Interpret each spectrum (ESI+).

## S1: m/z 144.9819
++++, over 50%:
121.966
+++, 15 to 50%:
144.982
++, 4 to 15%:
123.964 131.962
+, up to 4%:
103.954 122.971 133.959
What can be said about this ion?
Reads as inorganic or metal-containing ion. Confidence 0.80. tR 866 s.

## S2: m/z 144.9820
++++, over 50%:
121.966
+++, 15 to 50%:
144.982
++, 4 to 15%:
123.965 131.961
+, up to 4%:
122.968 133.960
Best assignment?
Reads as inorganic or metal-containing ion. Confidence 0.80. tR 867 s.

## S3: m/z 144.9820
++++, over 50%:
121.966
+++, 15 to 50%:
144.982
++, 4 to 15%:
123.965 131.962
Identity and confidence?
Reads as inorganic or metal-containing ion. Confidence 0.80. tR 869 s.

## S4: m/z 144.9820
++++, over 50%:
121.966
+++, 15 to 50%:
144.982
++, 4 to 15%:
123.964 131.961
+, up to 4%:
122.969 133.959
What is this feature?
Reads as inorganic or metal-containing ion. Confidence 0.80. tR 870 s.

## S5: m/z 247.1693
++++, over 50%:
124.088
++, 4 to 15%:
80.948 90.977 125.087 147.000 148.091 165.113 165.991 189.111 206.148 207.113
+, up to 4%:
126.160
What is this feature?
Ion formula probably C16H23O2+. This scan alone may not settle the call. Confidence 0.86. tR 873 s.

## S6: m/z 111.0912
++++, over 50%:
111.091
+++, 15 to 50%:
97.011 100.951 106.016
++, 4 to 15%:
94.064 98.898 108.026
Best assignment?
Precursor loses NH3 to 94.064. Ion formula C6H11N2+; adduct and structure open. This scan alone may not settle the call. tR 873 s.

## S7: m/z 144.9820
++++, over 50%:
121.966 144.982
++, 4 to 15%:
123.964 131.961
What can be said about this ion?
Reads as inorganic or metal-containing ion. Confidence 0.80. tR 874 s.

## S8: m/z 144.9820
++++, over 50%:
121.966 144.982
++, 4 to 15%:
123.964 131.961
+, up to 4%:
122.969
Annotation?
Reads as inorganic or metal-containing ion. Confidence 0.80. tR 875 s.

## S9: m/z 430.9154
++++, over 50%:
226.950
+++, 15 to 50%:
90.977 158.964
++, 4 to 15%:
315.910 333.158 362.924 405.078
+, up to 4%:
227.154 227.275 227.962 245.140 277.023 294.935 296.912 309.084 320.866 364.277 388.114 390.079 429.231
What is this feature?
Reads as inorganic or metal-containing ion. Confidence 0.80. tR 875 s.

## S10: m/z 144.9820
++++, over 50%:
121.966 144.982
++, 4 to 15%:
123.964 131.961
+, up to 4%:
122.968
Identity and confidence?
Reads as inorganic or metal-containing ion. Confidence 0.80. tR 876 s.

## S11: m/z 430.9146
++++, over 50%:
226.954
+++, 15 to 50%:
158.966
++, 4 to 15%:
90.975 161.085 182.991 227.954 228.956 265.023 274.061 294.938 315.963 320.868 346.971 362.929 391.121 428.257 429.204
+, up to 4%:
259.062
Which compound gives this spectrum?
Reads as inorganic or metal-containing ion. Confidence 0.80. tR 877 s.

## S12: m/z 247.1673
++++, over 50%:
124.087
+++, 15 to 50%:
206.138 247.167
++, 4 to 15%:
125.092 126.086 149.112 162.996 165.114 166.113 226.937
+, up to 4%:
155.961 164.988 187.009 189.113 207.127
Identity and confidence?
Ion formula C12H19N6+; adduct and structure open. This scan alone may not settle the call. Confidence 0.97. tR 878 s.

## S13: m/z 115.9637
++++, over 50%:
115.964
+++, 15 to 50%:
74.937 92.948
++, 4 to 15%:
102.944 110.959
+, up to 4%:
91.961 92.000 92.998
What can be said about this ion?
Reads as inorganic or metal-containing ion. This scan alone may not settle the call. Confidence 0.78. tR 879 s.

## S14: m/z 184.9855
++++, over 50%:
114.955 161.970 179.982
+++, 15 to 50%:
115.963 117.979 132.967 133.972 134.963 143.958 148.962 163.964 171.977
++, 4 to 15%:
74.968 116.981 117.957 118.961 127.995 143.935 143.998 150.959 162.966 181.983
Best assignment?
Reads as inorganic or metal-containing ion. Confidence 0.80. tR 879 s.

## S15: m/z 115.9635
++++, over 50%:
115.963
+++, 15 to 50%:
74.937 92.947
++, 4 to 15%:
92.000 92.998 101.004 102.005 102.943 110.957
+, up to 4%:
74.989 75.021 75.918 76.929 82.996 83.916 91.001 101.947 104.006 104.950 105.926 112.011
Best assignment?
Reads as inorganic or metal-containing ion. This scan alone may not settle the call. Confidence 0.77. tR 880 s.

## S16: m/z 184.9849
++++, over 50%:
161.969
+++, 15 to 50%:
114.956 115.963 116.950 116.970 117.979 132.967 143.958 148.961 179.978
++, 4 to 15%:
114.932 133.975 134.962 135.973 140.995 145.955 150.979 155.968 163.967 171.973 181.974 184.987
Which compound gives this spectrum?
Reads as inorganic or metal-containing ion. Confidence 0.80. tR 880 s.

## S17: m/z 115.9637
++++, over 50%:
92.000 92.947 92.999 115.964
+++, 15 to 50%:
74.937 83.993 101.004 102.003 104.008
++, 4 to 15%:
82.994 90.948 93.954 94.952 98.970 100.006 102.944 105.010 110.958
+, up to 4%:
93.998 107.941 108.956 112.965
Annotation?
Reads as inorganic or metal-containing ion. This scan alone may not settle the call. Confidence 0.77. tR 882 s.

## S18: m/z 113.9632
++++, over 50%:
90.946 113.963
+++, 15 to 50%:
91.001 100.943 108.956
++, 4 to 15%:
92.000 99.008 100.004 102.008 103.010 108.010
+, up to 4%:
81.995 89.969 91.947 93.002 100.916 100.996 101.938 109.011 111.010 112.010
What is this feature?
Probably not a sample metabolite as such: iron adduct ion, FeC2H4NO+. This scan alone may not settle the call. Confidence 0.94. tR 883 s.

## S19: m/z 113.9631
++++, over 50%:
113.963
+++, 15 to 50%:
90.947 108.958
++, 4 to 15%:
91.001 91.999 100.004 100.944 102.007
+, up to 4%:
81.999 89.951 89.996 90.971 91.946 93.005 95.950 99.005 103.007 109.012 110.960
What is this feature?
Probably not a sample metabolite as such: iron adduct ion, FeC2H4NO+. This scan alone may not settle the call. Confidence 0.94. tR 884 s.

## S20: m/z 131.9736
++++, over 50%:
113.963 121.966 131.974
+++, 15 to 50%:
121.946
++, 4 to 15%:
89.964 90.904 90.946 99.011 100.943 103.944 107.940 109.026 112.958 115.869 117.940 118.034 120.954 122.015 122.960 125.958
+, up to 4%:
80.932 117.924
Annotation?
Probably not a sample metabolite as such: iron adduct ion, FeC2H6NO2+. Confidence 0.97. tR 884 s.

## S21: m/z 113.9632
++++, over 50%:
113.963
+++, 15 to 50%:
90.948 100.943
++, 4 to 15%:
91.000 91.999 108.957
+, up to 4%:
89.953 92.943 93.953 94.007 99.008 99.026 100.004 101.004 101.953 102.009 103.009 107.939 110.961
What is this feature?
Probably not a sample metabolite as such: iron adduct ion, FeC2H4NO+. This scan alone may not settle the call. Confidence 0.94. tR 886 s.

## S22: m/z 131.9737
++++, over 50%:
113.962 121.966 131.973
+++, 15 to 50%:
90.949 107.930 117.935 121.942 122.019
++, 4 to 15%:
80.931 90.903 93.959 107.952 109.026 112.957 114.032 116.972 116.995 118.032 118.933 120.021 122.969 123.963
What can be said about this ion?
Probably not a sample metabolite as such: iron adduct ion, FeC2H6NO2+. This scan alone may not settle the call. Confidence 0.95. tR 886 s.

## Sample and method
Species: Citrus medica
MS platform: maXis 4G
Study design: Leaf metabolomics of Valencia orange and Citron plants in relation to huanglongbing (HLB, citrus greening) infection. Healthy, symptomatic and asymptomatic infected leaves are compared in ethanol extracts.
Strain: Citron
Extract: ethanol
Material: leaf
Dataset: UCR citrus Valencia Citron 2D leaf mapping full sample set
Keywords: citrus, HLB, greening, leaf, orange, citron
